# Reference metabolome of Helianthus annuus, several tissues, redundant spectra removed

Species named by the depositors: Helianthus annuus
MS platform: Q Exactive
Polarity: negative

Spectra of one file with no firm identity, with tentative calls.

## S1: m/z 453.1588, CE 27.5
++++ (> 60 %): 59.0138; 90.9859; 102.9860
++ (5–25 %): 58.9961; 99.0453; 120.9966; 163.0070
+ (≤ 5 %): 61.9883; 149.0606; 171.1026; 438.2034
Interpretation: By mass alone: 99.0453 C5H7O2-, 59.0138 C2H3O2-. Tentative formulas, best first: C22H29O8S-, score 0.43. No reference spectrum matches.

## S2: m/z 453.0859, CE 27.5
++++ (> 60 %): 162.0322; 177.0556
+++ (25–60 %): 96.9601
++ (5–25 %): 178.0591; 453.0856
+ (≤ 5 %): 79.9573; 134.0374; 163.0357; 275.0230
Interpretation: Best ion formula, uncertain: C20H21O10S-. Estimated probability 0.68.
Peaks: 453.0856 precursor; 177.0556 C10H9O3-; 162.0322 C9H6O3-•; 96.9601 HO4S-

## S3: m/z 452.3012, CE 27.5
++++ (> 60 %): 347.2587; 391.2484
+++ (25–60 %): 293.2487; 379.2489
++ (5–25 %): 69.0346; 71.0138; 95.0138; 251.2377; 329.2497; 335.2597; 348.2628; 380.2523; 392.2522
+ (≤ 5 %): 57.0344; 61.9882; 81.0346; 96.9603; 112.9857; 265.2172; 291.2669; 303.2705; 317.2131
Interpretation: By mass alone: 95.0138 C5H3O2-, 71.0138 C3H3O2-, 69.0346 C4H5O-. Formula: undetermined. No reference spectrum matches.

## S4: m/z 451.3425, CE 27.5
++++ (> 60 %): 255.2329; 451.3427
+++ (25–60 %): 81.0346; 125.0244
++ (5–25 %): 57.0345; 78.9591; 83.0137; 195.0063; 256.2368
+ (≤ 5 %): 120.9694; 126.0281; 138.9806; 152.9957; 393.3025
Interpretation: Best ion formula, uncertain: C27H47O5-. Estimated probability 0.70.
Peaks: 451.3427 precursor; 393.3025 C24H41O4-; 255.2329 C16H31O2-; 125.0244 C6H5O3-; 83.0137 C4H3O2-; 81.0346 C5H5O-; 57.0345 C3H5O-

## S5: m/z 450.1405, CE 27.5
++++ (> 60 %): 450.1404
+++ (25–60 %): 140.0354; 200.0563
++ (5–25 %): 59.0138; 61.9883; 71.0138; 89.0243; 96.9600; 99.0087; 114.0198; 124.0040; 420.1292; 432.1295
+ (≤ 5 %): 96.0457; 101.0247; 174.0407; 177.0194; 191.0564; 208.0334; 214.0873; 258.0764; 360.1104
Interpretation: Best ion formula, uncertain: C21H24NO10-. Estimated probability 0.80.
Peaks: 450.1404 precursor; 360.1104 C18H18NO7-; 214.0873 C13H12NO2-; 200.0563 C8H10NO5-; 191.0564 C7H11O6-; 177.0194 C9H5O4-; 174.0407 C6H8NO5-; 140.0354 C6H6NO3-; 114.0198 C4H4NO3-; 101.0247 C4H5O3-; 99.0087 C4H3O3-; 96.0457 C5H6NO-; 89.0243 C3H5O3-; 71.0138 C3H3O2-; 59.0138 C2H3O2-

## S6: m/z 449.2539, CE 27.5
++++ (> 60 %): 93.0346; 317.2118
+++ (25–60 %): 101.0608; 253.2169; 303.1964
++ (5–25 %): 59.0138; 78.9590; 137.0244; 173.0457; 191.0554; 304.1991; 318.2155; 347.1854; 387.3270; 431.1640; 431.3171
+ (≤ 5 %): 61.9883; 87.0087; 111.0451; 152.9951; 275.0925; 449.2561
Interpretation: Mass differences fit C5H8O4 to 317.2118, C6H10O4 to 303.1964. By mass alone: 137.0244 C7H5O3-, 101.0608 C5H9O2-, 93.0346 C6H5O-, 59.0138 C2H3O2-. Formula: undetermined. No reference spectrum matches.

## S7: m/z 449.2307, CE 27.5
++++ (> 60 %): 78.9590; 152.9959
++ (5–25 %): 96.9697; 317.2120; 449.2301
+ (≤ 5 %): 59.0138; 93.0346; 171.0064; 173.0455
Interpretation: A weak lead: LPA 18:2;O, C21H39O8P, [M-H]-. Estimated probability 0.93.
Peaks: 449.2301 precursor; 152.9959 C3H6O5P-; 96.9697 H2O4P-; 93.0346 C6H5O-; 78.9590 O3P-

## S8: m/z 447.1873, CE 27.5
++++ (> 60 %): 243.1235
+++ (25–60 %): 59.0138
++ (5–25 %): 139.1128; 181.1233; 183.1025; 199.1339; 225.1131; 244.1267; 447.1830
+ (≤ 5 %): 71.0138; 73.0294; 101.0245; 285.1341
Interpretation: Likely formula C20H32O11 ([M-H]-, ion C20H31O11-).
